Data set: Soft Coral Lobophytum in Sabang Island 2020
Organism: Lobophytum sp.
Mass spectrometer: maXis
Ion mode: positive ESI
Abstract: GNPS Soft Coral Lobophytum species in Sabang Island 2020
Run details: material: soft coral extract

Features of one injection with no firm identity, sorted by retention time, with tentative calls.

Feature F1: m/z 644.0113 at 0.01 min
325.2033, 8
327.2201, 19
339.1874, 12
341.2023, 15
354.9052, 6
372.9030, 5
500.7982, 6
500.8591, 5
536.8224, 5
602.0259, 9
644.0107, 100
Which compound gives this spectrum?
Likely inorganic or metal-containing ion. This scan alone may not settle the call. (p = 0.78)

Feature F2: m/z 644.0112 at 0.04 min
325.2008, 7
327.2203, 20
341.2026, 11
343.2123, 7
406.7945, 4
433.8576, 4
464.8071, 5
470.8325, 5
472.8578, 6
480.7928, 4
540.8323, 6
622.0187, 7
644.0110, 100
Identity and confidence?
Likely inorganic or metal-containing ion. This scan alone may not settle the call. (p = 0.78)

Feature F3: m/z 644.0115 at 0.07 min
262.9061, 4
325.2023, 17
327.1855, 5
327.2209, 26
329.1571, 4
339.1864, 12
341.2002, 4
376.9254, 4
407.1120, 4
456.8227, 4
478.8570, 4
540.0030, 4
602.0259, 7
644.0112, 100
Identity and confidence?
Likely inorganic or metal-containing ion. This scan alone may not settle the call. (p = 0.78)

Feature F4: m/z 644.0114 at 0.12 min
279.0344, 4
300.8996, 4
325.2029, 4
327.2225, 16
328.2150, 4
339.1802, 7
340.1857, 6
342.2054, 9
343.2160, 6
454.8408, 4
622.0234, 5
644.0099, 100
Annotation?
Likely inorganic or metal-containing ion. This scan alone may not settle the call. (p = 0.78)

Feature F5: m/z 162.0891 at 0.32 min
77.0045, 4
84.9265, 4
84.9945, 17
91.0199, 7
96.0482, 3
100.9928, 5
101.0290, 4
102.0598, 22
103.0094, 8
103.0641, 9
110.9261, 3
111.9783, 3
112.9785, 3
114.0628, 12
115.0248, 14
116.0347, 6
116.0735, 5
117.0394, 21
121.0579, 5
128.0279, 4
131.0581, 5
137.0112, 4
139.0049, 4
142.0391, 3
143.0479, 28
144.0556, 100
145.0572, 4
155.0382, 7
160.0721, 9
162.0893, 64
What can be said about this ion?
Small ions: 116.0347 C4H6NO3+.

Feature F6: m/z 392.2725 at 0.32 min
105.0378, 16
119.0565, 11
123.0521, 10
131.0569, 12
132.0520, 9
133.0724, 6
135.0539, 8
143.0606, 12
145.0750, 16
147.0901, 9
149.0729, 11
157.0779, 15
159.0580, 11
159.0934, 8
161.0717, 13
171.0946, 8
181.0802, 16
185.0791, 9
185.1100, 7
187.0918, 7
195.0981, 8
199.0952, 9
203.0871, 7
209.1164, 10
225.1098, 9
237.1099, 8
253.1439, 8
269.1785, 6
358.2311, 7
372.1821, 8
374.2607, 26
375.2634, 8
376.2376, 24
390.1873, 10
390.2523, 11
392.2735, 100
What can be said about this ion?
Losses from the precursor: H2O to 374.2607. Small ions: 143.0606 C9H7N2+.

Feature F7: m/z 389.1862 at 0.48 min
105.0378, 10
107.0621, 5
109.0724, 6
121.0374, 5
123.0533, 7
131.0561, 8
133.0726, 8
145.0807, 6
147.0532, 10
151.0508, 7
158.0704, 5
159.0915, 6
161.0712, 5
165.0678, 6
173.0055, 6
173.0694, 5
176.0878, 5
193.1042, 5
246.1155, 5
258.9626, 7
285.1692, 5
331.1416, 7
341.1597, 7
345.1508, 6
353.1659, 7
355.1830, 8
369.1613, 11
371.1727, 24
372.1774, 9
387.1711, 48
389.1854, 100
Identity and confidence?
Ion formula probably C24H25N2O3+. May be an in-source fragment.

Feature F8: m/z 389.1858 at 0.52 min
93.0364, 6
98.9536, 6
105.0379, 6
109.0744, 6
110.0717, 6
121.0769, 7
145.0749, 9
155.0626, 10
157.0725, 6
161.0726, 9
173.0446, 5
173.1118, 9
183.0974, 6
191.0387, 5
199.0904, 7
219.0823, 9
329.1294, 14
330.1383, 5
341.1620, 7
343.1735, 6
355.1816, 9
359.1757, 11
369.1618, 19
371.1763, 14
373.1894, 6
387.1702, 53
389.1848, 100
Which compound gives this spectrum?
Losses from the precursor: CH2O to 359.1757. Small ions: 173.0446 C7H9O5+, 110.0717 C5H8N3+.
